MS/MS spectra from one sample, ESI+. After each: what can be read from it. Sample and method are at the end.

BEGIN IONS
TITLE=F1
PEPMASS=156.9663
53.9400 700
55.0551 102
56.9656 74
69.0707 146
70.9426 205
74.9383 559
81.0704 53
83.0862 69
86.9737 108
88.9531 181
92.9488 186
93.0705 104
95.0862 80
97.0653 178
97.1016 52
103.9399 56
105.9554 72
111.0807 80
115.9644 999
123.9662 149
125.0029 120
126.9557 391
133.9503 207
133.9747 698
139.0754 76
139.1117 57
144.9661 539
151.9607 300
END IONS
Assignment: Reads as inorganic or metal-containing ion. Retention time: 16.6 min.

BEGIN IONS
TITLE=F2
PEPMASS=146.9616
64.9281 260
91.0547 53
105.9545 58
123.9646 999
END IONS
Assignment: Reads as inorganic or metal-containing ion. Retention time: 16.6 min.

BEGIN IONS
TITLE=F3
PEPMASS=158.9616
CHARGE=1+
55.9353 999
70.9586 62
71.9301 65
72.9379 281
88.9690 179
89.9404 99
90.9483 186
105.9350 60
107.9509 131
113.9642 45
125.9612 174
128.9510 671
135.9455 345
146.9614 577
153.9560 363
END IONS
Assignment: Reads as inorganic or metal-containing ion. Retention time: 16.6 min.

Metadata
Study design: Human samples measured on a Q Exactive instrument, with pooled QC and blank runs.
Method: Q Exactive
Run type: blank
Data set: data grenoble-08-06-2020-blabla
Repository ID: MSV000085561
